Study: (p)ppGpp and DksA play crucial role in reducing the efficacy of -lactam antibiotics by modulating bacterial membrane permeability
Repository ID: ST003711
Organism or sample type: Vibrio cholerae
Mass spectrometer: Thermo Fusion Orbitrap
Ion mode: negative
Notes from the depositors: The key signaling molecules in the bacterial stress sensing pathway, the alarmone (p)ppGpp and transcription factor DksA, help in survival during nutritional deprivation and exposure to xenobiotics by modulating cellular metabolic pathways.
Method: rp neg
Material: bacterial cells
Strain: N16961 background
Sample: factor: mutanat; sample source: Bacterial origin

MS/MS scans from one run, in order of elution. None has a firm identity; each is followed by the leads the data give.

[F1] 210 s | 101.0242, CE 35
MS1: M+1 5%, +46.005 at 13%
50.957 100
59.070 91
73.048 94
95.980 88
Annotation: Tentative composition C4H5O3-. Possibly formed in the source. Much of the strong signal is not assigned to this ion.

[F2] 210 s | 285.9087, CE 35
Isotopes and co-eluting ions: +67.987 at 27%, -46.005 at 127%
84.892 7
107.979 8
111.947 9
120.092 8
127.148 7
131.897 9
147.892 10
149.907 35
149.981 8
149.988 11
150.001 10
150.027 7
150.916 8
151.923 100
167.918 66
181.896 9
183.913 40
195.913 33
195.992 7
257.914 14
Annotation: Reads as inorganic or metal-containing ion.

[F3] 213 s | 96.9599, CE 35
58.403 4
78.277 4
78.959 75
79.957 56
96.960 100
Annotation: Reads as inorganic or metal-containing ion. This scan alone may not settle the call.

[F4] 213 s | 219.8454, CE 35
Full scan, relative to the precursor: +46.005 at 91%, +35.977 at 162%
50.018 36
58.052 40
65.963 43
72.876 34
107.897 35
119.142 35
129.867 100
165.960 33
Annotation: Reads as inorganic or metal-containing ion.

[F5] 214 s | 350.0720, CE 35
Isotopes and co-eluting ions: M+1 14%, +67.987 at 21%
61.988 9
107.036 9
133.015 13
150.042 96 C5H4N5O-
203.081 6 C9H12N2NaO2- (loss of C2HN3O5)
210.128 7
219.845 6
265.237 6
282.084 100 C10H12N5O5- (loss of CHNaO2)
Annotation: [M-H+HCOONa]- of C10H13N5O5; a weak lead is Guanosine, Nc1nc2c(ncn2C2OC(CO)C(O)C2O)c(=O)[nH]1 or something close to it. Another ion of the same compound would help confirm this.

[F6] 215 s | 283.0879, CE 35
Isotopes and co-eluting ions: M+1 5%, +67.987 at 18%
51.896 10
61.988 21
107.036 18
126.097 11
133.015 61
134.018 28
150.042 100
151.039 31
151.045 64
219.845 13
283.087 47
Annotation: Composition C10H12N5O5-; not identified further. What was isolated is the M+1 isotope of that ion.

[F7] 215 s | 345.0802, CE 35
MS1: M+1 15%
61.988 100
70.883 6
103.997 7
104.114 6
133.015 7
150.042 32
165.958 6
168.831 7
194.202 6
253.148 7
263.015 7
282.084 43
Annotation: Unknown.

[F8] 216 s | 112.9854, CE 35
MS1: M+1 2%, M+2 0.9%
51.332 2
51.886 2
58.853 2
67.462 2
68.995 100 CF3- (loss of CO2)
84.990 2
90.704 2
91.564 2
96.210 2
105.067 2
Annotation: [M-H]- of C2HF3O2; best candidate, uncertain: Trifluoroacetic acid, O=C(O)C(F)(F)F. Likely class: Carboxylic acids and derivatives.
Candidates for C2HF3O2 [M-H]-, with the chance of each: Trifluoroacetic acid, O=C(O)C(F)(F)F 0.51; other 0.49

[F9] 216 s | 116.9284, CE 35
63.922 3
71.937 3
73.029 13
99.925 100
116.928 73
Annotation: Reads as inorganic or metal-containing ion.

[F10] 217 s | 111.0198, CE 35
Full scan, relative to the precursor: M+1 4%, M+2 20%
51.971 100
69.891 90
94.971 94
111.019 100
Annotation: Tentative composition C4H3N2O2-. Possibly formed in the source. Much of the strong signal is not assigned to this ion.

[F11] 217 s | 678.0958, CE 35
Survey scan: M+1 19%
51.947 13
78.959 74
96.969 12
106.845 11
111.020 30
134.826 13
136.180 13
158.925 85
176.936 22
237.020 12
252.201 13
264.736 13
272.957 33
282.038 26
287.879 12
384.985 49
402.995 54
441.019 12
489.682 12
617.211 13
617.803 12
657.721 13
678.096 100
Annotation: Composition C20H30N3O19P2-; not identified further.

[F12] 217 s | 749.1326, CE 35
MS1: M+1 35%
53.999 13 C2NO-
64.062 14
78.959 100 O3P-
96.969 30 H2O4P-
100.062 15
111.019 42 C4H3N2O2-
117.969 15
141.038 15
149.985 17
149.999 25
150.006 24
158.089 15
158.925 98
159.099 16
182.940 16
272.957 49 C5H7O9P2-
384.983 72
402.994 88
425.096 19
749.134 71 precursor
Annotation: [M-H]- of C23H36N4O20P2; best candidate, uncertain: UDP-N-acetylmuramoyl-alanine, CC(=O)NC1C(OP(=O)(O)OP(=O)(O)OCC2OC(n3ccc(=O)[nH]c3=O)C(O)C2O)OC(CO)C(O)C1OC(C)C(=O)NC(C)C(=O)O.
Candidates for C23H36N4O20P2 [M-H]-, with the chance of each: UDP-N-acetylmuramoyl-alanine, CC(=O)NC1C(OP(=O)(O)OP(=O)(O)OCC2OC(n3ccc(=O)[nH]c3=O)C(O)C2O)OC(CO)C(O)C1OC(C)C(=O)NC(C)C(=O)O 0.58; CC(=O)N(C(=O)C(C)OC1C(N)C(O)OC(CO)C1O)C(C)C(=O)OC1C(COP(=O)(O)OP(=O)(O)O)OC(n2ccc(=O)[nH]c2=O)C1O 0.06; other 0.36

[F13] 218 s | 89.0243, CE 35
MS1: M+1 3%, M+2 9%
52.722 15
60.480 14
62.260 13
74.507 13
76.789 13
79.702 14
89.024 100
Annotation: Tentative composition C3H5O3-. Possibly formed in the source.

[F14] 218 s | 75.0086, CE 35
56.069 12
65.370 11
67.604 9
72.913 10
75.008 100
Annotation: Composition C2H3O3-; not identified further. This scan alone may not settle the call.

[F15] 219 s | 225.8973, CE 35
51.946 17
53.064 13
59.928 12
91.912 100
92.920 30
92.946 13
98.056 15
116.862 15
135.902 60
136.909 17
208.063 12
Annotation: Reads as inorganic or metal-containing ion.

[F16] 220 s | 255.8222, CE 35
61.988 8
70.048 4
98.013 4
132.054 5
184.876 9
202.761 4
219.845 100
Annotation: Reads as inorganic or metal-containing ion. This scan alone may not settle the call.

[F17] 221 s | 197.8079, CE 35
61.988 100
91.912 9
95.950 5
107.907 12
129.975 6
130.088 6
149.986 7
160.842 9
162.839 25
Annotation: Reads as inorganic or metal-containing ion. This scan alone may not settle the call. The spectrum may be mixed.

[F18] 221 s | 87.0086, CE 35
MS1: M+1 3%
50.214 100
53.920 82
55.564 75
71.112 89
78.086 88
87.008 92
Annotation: Tentative composition C3H3O3-. Possibly formed in the source. Much of the strong signal is not assigned to this ion.

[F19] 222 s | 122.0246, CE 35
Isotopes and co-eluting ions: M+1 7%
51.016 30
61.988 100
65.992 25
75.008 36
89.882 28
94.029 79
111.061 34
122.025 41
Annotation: Tentative composition C6H4NO2-. This scan alone may not settle the call. Much of the strong signal is not assigned to this ion.
